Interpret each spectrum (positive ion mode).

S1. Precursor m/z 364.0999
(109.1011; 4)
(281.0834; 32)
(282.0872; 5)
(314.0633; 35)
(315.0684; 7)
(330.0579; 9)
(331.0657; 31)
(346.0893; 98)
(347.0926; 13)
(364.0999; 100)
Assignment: C21H18NO3S+; most likely C21H17NO3S as [M+H]+. No structure assigned. (p = 0.75). tR 5.5 min.
Annotated peaks: 364.0999: C21H18NO3S+ (precursor); 346.0893: C21H16NO2S+ (loss of H2O); 331.0657: C20H13NO2S+•; 330.0579: C20H12NO2S+ (loss of CH6O); 314.0633: C20H12NOS+ (loss of CH6O2); 281.0834: C20H11NO+•

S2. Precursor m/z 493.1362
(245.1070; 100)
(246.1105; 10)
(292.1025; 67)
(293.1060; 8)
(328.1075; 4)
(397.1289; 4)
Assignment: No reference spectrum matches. Tentative formulas, best first: C25H25N4O3S2+ 0.15. tR 4.9 min.

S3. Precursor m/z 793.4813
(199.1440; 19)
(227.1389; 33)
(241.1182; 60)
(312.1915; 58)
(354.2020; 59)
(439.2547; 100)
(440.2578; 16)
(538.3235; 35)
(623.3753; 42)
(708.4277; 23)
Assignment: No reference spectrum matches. Formula: undetermined. tR 6.7 min.

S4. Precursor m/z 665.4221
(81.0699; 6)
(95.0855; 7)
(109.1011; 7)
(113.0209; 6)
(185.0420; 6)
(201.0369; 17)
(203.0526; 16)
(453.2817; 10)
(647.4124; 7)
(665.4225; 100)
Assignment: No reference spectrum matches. Tentative formulas, best first: C35H62NaO10+ 0.68. The first would be C35H62O10 as [M+Na]+. Assuming C35H62NaO10+: main product ions: 647.4124 C35H60NaO9+, 453.2817 C23H42NaO7+, 203.0526 C6H12NaO6+, 201.0369 C6H10NaO6+, 185.0420 C6H10NaO5+, 113.0209 C3H6NaO3+, 109.1011 C8H13+, 95.0855 C7H11+, 81.0699 C6H9+. Mass differences fit H2O to 647.4124. tR 7.0 min.

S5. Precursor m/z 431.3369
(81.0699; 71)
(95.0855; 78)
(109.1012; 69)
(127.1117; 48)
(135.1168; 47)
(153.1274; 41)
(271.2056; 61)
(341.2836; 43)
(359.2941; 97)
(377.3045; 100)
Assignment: C24H47O6+; most likely C24H46O6 as [M+H]+. No structure assigned. This ion alone may not settle the call. (p = 0.89). tR 4.8 min.
Annotated peaks: 377.3045: C24H41O3+ (loss of 3 H2O); 359.2941: C24H39O2+ (loss of H8O4); 341.2836: C24H37O+ (loss of H10O5); 153.1274: C10H17O+; 135.1168: C10H15+; 127.1117: C8H15O+; 109.1012: C8H13+; 95.0855: C7H11+; 81.0699: C6H9+

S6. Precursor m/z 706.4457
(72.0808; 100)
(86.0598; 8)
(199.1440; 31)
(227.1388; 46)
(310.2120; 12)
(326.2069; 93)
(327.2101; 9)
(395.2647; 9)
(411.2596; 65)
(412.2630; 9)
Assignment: Tentative composition C35H60N7O8+. (p = 0.67). tR 7.2 min.
Annotated peaks: 411.2596: C20H35N4O5+; 326.2069: C16H28N3O4+; 310.2120: C16H28N3O3+; 227.1388: C11H19N2O3+; 199.1440: C10H19N2O2+; 86.0598: C4H8NO+; 72.0808: C4H10N+

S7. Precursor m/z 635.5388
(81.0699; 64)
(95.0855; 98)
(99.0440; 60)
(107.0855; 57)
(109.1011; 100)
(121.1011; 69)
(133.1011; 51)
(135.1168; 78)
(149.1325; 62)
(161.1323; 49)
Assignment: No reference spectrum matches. Formula: undetermined. Small ions: 161.1323 C12H17+, 149.1325 C11H17+, 135.1168 C10H15+, 133.1011 C10H13+, 109.1011 C8H13+, 107.0855 C8H11+, 99.0440 C5H7O2+, 95.0855 C7H11+, 81.0699 C6H9+. tR 7.6 min.

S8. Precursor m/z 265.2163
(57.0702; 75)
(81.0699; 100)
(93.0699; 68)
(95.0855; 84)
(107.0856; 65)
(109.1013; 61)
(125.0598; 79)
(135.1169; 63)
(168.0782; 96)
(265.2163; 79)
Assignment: Ion formula C17H29O2+; adduct and structure open. A better scan would help confirm this. (p = 0.95). tR 5.7 min.
Annotated peaks: 265.2163: C17H29O2+ (precursor); 135.1169: C10H15+ (loss of C7H14O2); 125.0598: C7H9O2+ (loss of C10H20); 109.1013: C8H13+ (loss of C9H16O2); 107.0856: C8H11+ (loss of C9H18O2); 95.0855: C7H11+ (loss of C10H18O2); 93.0699: C7H9+ (loss of C10H20O2); 81.0699: C6H9+ (loss of C11H20O2); 57.0702: C4H9+

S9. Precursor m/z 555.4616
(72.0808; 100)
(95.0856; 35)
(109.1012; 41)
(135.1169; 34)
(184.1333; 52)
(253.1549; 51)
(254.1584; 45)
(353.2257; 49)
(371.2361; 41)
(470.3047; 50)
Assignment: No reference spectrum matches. Formula: undetermined. Small ions: 135.1169 C10H15+, 109.1012 C8H13+, 95.0856 C7H11+, 72.0808 C4H10N+. tR 6.7 min.

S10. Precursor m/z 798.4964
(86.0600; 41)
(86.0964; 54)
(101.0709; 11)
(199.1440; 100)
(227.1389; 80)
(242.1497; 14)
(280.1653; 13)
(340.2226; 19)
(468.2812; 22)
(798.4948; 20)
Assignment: C38H68N7O11+; most likely C38H67N7O11 as [M+H]+. No structure assigned. (p = 0.80). tR 8.2 min.
Annotated peaks: 798.4948: C38H68N7O11+ (precursor); 340.2226: C17H30N3O4+; 280.1653: C14H22N3O3+; 242.1497: C11H20N3O3+; 227.1389: C11H19N2O3+; 199.1440: C10H19N2O2+; 101.0709: C4H9N2O+; 86.0964: C5H12N+; 86.0600: C4H8NO+

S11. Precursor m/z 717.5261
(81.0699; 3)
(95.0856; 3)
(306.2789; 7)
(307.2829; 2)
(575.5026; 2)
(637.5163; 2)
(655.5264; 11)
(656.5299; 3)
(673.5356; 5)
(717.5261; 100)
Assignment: Tentative composition C39H75NO8P+. The selected precursor is its M+1 isotope peak. tR 6.4 min.

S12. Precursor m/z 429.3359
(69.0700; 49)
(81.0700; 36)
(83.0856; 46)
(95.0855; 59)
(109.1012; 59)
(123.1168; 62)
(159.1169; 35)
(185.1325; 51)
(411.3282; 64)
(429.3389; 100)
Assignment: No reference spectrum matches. Formula: undetermined. Small ions: 159.1169 C12H15+, 123.1168 C9H15+, 109.1012 C8H13+, 95.0855 C7H11+, 83.0856 C6H11+, 81.0700 C6H9+, 69.0700 C5H9+. tR 5.5 min.

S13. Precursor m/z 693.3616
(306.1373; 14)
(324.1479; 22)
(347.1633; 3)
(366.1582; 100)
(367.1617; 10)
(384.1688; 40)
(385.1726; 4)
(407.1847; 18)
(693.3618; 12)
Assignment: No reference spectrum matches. Tentative formulas, best first: C39H50N4NaO6+ 0.10. tR 4.8 min.

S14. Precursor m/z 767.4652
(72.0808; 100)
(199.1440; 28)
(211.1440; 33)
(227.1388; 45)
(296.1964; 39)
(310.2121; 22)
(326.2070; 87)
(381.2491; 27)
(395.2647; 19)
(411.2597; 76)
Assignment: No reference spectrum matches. Formula: undetermined. Small ions: 72.0808 C4H10N+. tR 7.2 min.

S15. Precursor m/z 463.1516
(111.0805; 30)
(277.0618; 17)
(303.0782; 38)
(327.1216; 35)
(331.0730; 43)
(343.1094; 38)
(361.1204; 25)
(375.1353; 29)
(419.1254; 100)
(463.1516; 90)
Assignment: Tentative composition C24H28ClO7+. (p = 0.77). tR 6.2 min.
Annotated peaks: 463.1516: C24H28ClO7+ (precursor); 419.1254: C22H24ClO6+ (loss of C2H4O); 375.1353: C21H24ClO4+ (loss of C3H4O3); 361.1204: C20H22ClO4+ (loss of C4H6O3); 343.1094: C20H20ClO3+ (loss of C4H8O4); 331.0730: C18H16ClO4+ (loss of C6H12O3); 303.0782: C17H16ClO3+ (loss of C7H12O4); 277.0618: C15H14ClO3+ (loss of C9H14O4); 111.0805: C7H11O+

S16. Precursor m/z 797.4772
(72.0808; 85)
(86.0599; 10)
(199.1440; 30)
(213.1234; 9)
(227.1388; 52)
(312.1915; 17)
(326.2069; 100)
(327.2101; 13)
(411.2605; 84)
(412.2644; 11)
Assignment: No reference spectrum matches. Formula: undetermined. Small ions: 86.0599 C4H8NO+, 72.0808 C4H10N+. tR 6.6 min.

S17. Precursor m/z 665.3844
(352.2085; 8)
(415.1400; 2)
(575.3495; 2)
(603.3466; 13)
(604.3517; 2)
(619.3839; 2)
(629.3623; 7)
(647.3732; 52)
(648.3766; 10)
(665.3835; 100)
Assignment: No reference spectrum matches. Formula: undetermined. Mass differences fit H2O to 647.3732, 2 H2O to 629.3623. tR 4.7 min.

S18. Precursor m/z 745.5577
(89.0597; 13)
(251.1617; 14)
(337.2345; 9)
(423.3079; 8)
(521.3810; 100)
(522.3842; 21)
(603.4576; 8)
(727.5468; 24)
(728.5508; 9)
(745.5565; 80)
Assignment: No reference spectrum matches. Formula: undetermined. Mass differences fit H2O to 727.5468. Small ions: 89.0597 C4H9O2+. tR 6.9 min.

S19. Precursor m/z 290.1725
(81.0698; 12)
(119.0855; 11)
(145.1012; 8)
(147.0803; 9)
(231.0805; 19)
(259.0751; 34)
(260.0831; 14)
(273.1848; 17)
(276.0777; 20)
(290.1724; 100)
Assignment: C15H25NNaO3+; most likely C15H25NO3 as [M+Na]+. No structure assigned. This ion alone may not settle the call. (p = 0.70). tR 5.1 min.
Annotated peaks: 290.1724: C15H25NNaO3+ (precursor); 147.0803: C10H11O+ (loss of C5H14NNaO2); 145.1012: C11H13+ (loss of C4H12NNaO3); 119.0855: C9H11+ (loss of C6H14NNaO3); 81.0698: C6H9+

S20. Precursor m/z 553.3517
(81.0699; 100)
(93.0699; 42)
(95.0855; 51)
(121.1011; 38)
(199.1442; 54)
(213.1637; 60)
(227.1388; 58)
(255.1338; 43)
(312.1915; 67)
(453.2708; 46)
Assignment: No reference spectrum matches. Formula: undetermined. Small ions: 95.0855 C7H11+, 93.0699 C7H9+, 81.0699 C6H9+. tR 7.3 min.

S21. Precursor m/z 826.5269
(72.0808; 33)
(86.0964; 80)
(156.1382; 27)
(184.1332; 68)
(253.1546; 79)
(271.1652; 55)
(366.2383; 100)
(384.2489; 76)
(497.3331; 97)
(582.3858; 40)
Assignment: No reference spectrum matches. Formula: undetermined. Small ions: 156.1382 C9H18NO+, 86.0964 C5H12N+, 72.0808 C4H10N+. Often a marker: 86.0964 (leucine or isoleucine immonium); isomers are possible. tR 6.0 min.

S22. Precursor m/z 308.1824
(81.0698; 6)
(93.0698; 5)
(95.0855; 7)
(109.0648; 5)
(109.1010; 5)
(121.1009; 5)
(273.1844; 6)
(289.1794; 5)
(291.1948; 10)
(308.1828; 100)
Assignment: C15H27NNaO4+; most likely C15H27NO4 as [M+Na]+. No structure assigned. A better scan would help confirm this. (p = 0.83). tR 5.0 min.
Annotated peaks: 308.1828: C15H27NNaO4+ (precursor); 109.1010: C8H13+ (loss of C7H14NNaO4); 109.0648: C7H9O+ (loss of C8H18NNaO3); 95.0855: C7H11+; 93.0698: C7H9+; 81.0698: C6H9+

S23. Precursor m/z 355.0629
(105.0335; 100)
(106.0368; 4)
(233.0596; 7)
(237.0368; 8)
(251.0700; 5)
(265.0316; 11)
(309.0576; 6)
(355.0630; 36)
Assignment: C19H15O5S+; most likely C19H14O5S as [M+H]+. No structure assigned. (p = 0.82). tR 5.0 min.
Annotated peaks: 355.0630: C19H15O5S+ (precursor); 309.0576: C18H13O3S+ (loss of CH2O2); 265.0316: C16H9O2S+ (loss of C3H6O3); 251.0700: C16H11O3+ (loss of C3H4O2S); 237.0368: C15H9OS+ (loss of C4H6O4); 233.0596: C16H9O2+ (loss of C3H6O3S); 105.0335: C7H5O+

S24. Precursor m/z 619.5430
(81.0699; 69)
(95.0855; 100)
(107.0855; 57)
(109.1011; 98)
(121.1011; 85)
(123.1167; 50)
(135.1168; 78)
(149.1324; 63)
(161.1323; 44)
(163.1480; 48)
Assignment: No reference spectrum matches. Tentative formulas, best first: C43H71O2+ 0.90. Assuming C43H71O2+: main product ions: 163.1480 C12H19+, 161.1323 C12H17+, 149.1324 C11H17+, 135.1168 C10H15+, 123.1167 C9H15+, 109.1011 C8H13+, 107.0855 C8H11+, 95.0855 C7H11+, 81.0699 C6H9+. tR 8.2 min.

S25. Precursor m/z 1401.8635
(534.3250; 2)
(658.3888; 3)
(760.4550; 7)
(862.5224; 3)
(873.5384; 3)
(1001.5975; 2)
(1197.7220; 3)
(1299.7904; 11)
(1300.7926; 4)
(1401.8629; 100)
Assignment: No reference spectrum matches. Formula: undetermined. tR 8.6 min.

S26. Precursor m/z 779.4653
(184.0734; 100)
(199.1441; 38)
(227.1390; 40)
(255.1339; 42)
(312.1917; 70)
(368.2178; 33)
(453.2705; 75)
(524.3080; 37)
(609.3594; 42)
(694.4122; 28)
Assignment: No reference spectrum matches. Formula: undetermined. tR 6.8 min.

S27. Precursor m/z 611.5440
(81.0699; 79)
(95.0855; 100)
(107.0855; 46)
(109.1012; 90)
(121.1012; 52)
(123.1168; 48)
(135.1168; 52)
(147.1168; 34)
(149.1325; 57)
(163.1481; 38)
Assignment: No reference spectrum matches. Tentative formulas, best first: C38H75O3S+ 0.09. Small ions: 163.1481 C12H19+, 149.1325 C11H17+, 147.1168 C11H15+, 135.1168 C10H15+, 123.1168 C9H15+, 109.1012 C8H13+, 107.0855 C8H11+, 95.0855 C7H11+, 81.0699 C6H9+. tR 7.3 min.

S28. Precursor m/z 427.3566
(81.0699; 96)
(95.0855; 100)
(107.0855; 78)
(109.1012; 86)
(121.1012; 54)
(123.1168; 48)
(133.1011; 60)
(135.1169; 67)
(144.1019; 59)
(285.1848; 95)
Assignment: C29H47O2+; most likely C29H46O2 as [M+H]+. No structure assigned. (p = 0.84). tR 5.2 min.
Annotated peaks: 285.1848: C19H25O2+ (loss of C10H22); 135.1169: C10H15+; 133.1011: C10H13+; 123.1168: C9H15+; 109.1012: C8H13+; 107.0855: C8H11+; 95.0855: C7H11+; 81.0699: C6H9+

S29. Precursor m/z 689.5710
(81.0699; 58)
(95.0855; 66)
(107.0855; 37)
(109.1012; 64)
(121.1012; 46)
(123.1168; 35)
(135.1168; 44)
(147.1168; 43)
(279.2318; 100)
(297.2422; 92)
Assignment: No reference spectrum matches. Tentative formulas, best first: C43H77O6+ 0.90. The first would be C43H76O6 as [M+H]+. Assuming C43H77O6+: main product ions: 297.2422 C18H33O3+, 279.2318 C18H31O2+, 147.1168 C11H15+, 135.1168 C10H15+, 123.1168 C9H15+, 109.1012 C8H13+, 107.0855 C8H11+, 95.0855 C7H11+, 81.0699 C6H9+. tR 6.6 min.

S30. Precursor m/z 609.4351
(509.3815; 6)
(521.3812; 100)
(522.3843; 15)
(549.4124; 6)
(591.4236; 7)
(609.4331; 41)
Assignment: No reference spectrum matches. Formula: undetermined. tR 5.3 min.

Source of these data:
Organism: Alternaria
MS platform: Q Exactive
Run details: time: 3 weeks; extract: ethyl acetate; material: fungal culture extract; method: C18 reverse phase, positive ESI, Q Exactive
Data set: Chemical and Genetic Fungal Diversity
Accession: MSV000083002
